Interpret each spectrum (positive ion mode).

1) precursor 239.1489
89.060	999	C4H9O2+ (piece *CCOCCO)
133.086	506	C6H13O3+ (piece *CCOCCOCCO)
198.078	147
95.086	74	C7H11+
239.149	70	C10H23O6+ precursor
177.112	65	C8H17O4+ (piece *CCOCCOCCOCCO)
93.070	53	C7H9+
62.982	51
212.093	51
199.084	51
67.055	49	C5H7+
81.070	46	C6H9+
95.061	45
151.097	45	C6H15O4+ (piece *OCCOCCOCCO)
150.864	39
106.052	37
169.857	35
83.086	34
-> Likely pentaethylene glycol, OCCOCCOCCOCCOCCO (C10H22O6, [M+H]+). Class: Organooxygen compounds. tR 11.9 min.
Possible structures for C10H22O6 [M+H]+ (probability): pentaethylene glycol, OCCOCCOCCOCCOCCO (0.86); not listed (0.14)

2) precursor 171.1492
171.149	999	C9H19N2O+ precursor
72.045	947	C3H6NO+
89.071	881	C3H9N2O+
83.086	258	C6H11+
55.055	211	C4H7+
100.112	194	C6H14N+
113.108	111	C6H13N2+
154.134	85
111.092	82	C6H11N2+
94.061	44
72.081	43	C4H10N+
85.076	42	C4H9N2+
93.058	40
59.061	40	C2H7N2+
69.071	32
93.053	29
92.050	25
70.066	23
-> Ion C9H19N2O+, likely [M+H]+ of C9H18N2O; structure open. tR 11.9 min.
Possible structures for C9H18N2O [M+H]+ (probability): 3-Cyclohexyl-1,1-dimethylurea, CN(C)C(=O)NC1CCCCC1 (0.27); not listed (0.73)

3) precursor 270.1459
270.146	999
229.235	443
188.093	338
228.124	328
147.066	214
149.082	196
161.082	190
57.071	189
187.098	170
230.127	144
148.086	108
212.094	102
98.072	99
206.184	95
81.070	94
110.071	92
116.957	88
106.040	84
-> Low-mass fragments fit 110.071 C5H8N3+, 106.040 C5H4N3+, 81.070 C6H9+, 57.071 C4H9+. Possible markers: 110.071 (histidine immonium). No confident formula. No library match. tR 11.9 min.

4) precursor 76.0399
76.040	999	C2H6NO2+ precursor
59.037	830
58.029	156	C2H4NO+
58.066	18
-> Ion formula probably C2H6NO2+. tR 11.7 min.
Possible structures for C2H5NO2 [M+H]+ (probability): N,N-dihydroxyethenamine, C=CN(O)O (0.11); Glycine, NCC(=O)O (0.08); Nitroethane, CC[N+](=O)[O-] (0.06); 2-hydroxyacetamide, NC(=O)CO (0.05); Acetohydroxamic acid, CC(=O)NO (0.04); not listed (0.66)

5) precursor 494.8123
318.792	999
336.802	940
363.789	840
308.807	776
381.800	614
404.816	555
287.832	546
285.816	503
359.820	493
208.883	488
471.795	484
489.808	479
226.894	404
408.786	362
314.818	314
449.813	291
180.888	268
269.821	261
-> Likely inorganic or metal-containing ion. tR 11.9 min.

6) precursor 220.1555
137.082	999	C6H9N4+
179.093	925
220.155	664	C11H18N5+ precursor
161.082	345	C8H9N4+
95.061	341	C5H7N2+
178.108	312	C8H12N5+
162.103	266	C9H12N3+
110.072	227	C5H8N3+
111.092	222	C6H11N2+
136.087	219	C7H10N3+
177.113	217
109.076	217	C6H9N2+
120.056	203	C6H6N3+
203.129	201	C11H15N4+
124.087	201	C6H10N3+
112.087	188	C5H10N3+
138.103	179	C7H12N3+
97.076	154	C5H9N2+
-> Ion formula probably C11H18N5+. tR 11.8 min.

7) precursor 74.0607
74.061	999	C3H8NO+ precursor
56.050	234	C3H6N+
58.066	24
57.034	20	C3H5O+
59.074	16
-> Ion formula probably C3H8NO+. tR 11.9 min.
Possible structures for C3H7NO [M+H]+ (probability): 2-aminoprop-2-en-1-ol, C=C(N)CO (0.15); N-Methylacetamide, CNC(C)=O (0.11); Propanamide, CCC(N)=O (0.09); 3-aminoprop-2-en-1-ol, NC=CCO (0.08); Aminoacetone, CC(=O)CN (0.07); not listed (0.50)

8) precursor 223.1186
73.029	999	C3H5O2+
89.060	468	C4H9O2+ (piece *CCOCCO)
177.113	277	C8H17O4+
133.086	254	C6H13O3+ (piece *CCOCCOCCO)
223.116	231	C9H19O6+ precursor
136.087	207
97.076	201
112.087	165
195.123	111	C8H19O5+
111.092	86
110.071	84
124.087	82
95.061	82
138.102	79
83.061	74
56.050	73
69.046	68
59.061	66
-> Likely 2-[2-[2-(2-hydroxyethoxy)ethoxy]ethoxy]ethyl formate, O=COCCOCCOCCOCCO (C9H18O6, [M+H]+). tR 11.8 min.
Possible structures for C9H18O6 [M+H]+ (probability): 2-[2-[2-(2-hydroxyethoxy)ethoxy]ethoxy]ethyl formate, O=COCCOCCOCCOCCO (0.75); not listed (0.25)

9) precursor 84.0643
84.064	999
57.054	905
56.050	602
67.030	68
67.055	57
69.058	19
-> Neutral losses: HCN to 57.054. No confident formula. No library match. tR 11.7 min.

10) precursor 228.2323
228.232	999	C14H30NO+ precursor
60.045	282	C2H6NO+
95.086	150	C7H11+
57.071	115	C4H9+
81.070	81	C6H9+
175.148	80
67.055	80	C5H7+
109.101	70	C8H13+
83.086	55	C6H11+
55.055	52	C4H7+
71.086	49	C5H11+
193.158	43
163.965	36
118.967	35
69.070	33	C5H9+
116.952	32
119.975	29
90.977	29
-> Ion C14H30NO+, likely [M+H]+ of C14H29NO; structure open. tR 12.0 min.
Possible structures for C14H29NO [M+H]+ (probability): Tetradecanamide, CCCCCCCCCCCCCC(N)=O (0.15); N-dodecylacetamide, CCCCCCCCCCCCNC(C)=O (0.07); not listed (0.78)

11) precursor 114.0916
114.092	999	C6H12NO+ precursor
97.076	202
70.066	91	C4H8N+
84.064	85
79.055	83	C6H7+
69.071	74	C5H9+
72.081	71	C4H10N+
96.081	67	C6H10N+
68.050	34	C4H6N+
55.055	28	C4H7+
56.050	24	C3H6N+
71.061	22
83.061	21
80.050	21	C5H6N+
71.069	12
55.038	12
84.058	11
59.061	11
-> The ion is C6H12NO+. tR 11.8 min.

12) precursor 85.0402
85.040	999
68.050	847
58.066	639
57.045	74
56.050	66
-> Ion formula probably C3H5N2O+. A better scan would help confirm this. tR 11.7 min.

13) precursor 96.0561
81.045	999
96.056	803	C4H6N3+ precursor
54.035	751	C3H4N+
55.030	400	C2H3N2+
69.045	225	C3H5N2+
68.050	217
55.042	214
81.058	195
55.038	157
79.055	78
80.050	54
69.053	53
56.050	45	C3H6N+
69.058	40
67.030	27
-> Ion formula probably C4H6N3+. tR 11.9 min.
Possible structures for C4H5N3 [M+H]+ (probability): 2-aminopyrimidine, Nc1ncccn1 (0.14); not listed (0.86)

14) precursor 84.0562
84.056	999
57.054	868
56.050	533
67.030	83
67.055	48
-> Low-mass fragments fit 67.055 C5H7+, 67.030 C3H3N2+, 56.050 C3H6N+. No confident formula. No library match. tR 11.8 min.

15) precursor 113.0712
83.061	999	C4H7N2+
70.066	164	C4H8N+
54.035	162	C3H4N+
96.081	155
113.071	118	C5H9N2O+ precursor
60.045	48	C2H6NO+
95.061	46	C5H7N2+
72.081	40
58.066	37
69.034	30
86.060	26
71.061	25
72.045	25
56.050	24
68.050	21
-> Ion C5H9N2O+, likely [M+H]+ of C5H8N2O; structure open. tR 11.7 min.

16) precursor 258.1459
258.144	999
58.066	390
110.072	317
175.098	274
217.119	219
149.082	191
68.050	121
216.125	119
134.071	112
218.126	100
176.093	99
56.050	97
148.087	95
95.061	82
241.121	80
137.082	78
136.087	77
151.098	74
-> Neutral losses: NH3 to 241.121. Formula candidates: C11H20N3O4+ 0.53; C12H16N7+ 0.09. If right, neutral C11H19N3O4, [M+H]+. If C11H20N3O4+: peaks explained: 217.119 C9H17N2O4+, 216.125 C10H18NO4+, 176.093 C7H14NO4+, 175.098 C8H15O4+, 149.082 C6H13O4+, 148.087 C8H10N3+, 136.087 C7H10N3+, 134.071 C7H8N3+, 110.072 C5H8N3+, 95.061 C5H7N2+, 68.050 C4H6N+, 58.066 C3H8N+, 56.050 C3H6N+. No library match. tR 12.0 min.

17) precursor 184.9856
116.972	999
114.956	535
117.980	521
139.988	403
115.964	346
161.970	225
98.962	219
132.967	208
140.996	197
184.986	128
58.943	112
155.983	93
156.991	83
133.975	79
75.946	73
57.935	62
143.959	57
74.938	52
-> Likely inorganic or metal-containing ion. tR 11.9 min.

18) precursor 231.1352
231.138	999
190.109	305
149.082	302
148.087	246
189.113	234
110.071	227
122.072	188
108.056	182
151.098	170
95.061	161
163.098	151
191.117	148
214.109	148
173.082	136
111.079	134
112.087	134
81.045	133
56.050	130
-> Neutral losses: NH3 to 214.109. Formula candidates: C11H15N6+ 0.77. If C11H15N6+: fragments: 214.109 C11H12N5+, 190.109 C9H12N5+, 189.113 C10H13N4+, 173.082 C9H9N4+, 163.098 C8H11N4+, 151.098 C7H11N4+, 149.082 C7H9N4+, 148.087 C8H10N3+, 122.072 C6H8N3+, 112.087 C5H10N3+, 110.071 C5H8N3+, 108.056 C5H6N3+, 95.061 C5H7N2+, 81.045 C4H5N2+, 56.050 C3H6N+. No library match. tR 11.7 min.

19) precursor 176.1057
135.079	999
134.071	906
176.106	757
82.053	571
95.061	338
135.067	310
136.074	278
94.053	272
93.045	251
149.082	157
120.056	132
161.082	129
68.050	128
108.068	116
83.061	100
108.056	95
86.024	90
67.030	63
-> Low-mass fragments fit 134.071 C7H8N3+, 120.056 C6H6N3+, 68.050 C4H6N+. No confident formula. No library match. tR 11.8 min.

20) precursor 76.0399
76.040	999	C2H6NO2+ precursor
59.037	911
58.029	149	C2H4NO+
58.066	24
-> Ion formula probably C2H6NO2+. tR 11.9 min.
Possible structures for C2H5NO2 [M+H]+ (probability): N,N-dihydroxyethenamine, C=CN(O)O (0.11); Glycine, NCC(=O)O (0.08); Nitroethane, CC[N+](=O)[O-] (0.06); 2-hydroxyacetamide, NC(=O)CO (0.05); Acetohydroxamic acid, CC(=O)NO (0.04); not listed (0.66)

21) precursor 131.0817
72.081	999	C4H10N+
85.077	954	C4H9N2+
73.085	612
74.097	562
59.061	372	C2H7N2+
57.071	295	C4H9+
58.074	284
75.100	218
98.048	216
131.082	197	C5H11N2O2+ precursor
95.061	189	C5H7N2+
71.062	179	C3H7N2+
87.044	171	C4H7O2+
96.069	167
119.037	162
55.055	138	C4H7+
-> Ion C5H11N2O2+, likely [M+H]+ of C5H10N2O2; structure open. tR 12.0 min.

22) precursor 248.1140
161.082	999	C8H9N4+
137.082	847	C6H9N4+
179.093	732	C8H11N4O+
220.119	334	C10H14N5O+
95.061	250	C5H7N2+
207.087	199	C9H11N4O2+
202.109	196	C10H12N5+
120.056	184	C6H6N3+
124.087	120	C6H10N3+
165.077	115	C7H9N4O+
68.050	86	C4H6N+
248.114	78	C11H14N5O2+ precursor
110.072	43	C5H8N3+
125.090	41
112.087	34
83.061	32
93.045	32
134.071	31
-> Ion formula probably C11H14N5O2+. tR 11.9 min.

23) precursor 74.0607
74.061	999	C3H8NO+ precursor
56.050	248	C3H6N+
58.066	22
57.034	20	C3H5O+
59.074	16
-> The ion is C3H8NO+. tR 11.7 min.
Possible structures for C3H7NO [M+H]+ (probability): N-Methylacetamide, CNC(C)=O (0.17); Acetone oxime, CC(C)=NO (0.07); 3-methylaziridin-2-ol, CC1NC1O (0.04); Oxazolidine, C1COCN1 (0.03); not listed (0.69)

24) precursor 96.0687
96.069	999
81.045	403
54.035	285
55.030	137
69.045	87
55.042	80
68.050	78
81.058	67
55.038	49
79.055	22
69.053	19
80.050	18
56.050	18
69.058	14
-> Low-mass fragments fit 81.045 C4H5N2+, 69.045 C3H5N2+, 68.050 C4H6N+, 55.030 C2H3N2+, 54.035 C3H4N+. No confident formula. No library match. tR 11.8 min.

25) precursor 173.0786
173.080	999	C7H10N4Na+ precursor
91.030	287	C5H3N2+
132.056	278	C7H6N3+
146.071	114
105.045	72	C6H5N2+
150.066	62
133.063	55	C7H7N3+•
112.087	51
100.112	29
119.061	17	C7H7N2+
128.144	15
129.114	12
80.050	11
97.076	10
92.050	9
56.050	9
107.061	8
156.056	8
-> Ion formula probably C7H10N4Na+. This ion alone may not settle the call. tR 12.0 min.

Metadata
MS platform: Q Exactive
Study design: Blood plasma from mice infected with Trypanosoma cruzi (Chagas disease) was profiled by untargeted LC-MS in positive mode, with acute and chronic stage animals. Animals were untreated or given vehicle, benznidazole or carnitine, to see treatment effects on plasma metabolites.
Run details: run type: blank; method: polar C18, positive mode, Q Exactive
Data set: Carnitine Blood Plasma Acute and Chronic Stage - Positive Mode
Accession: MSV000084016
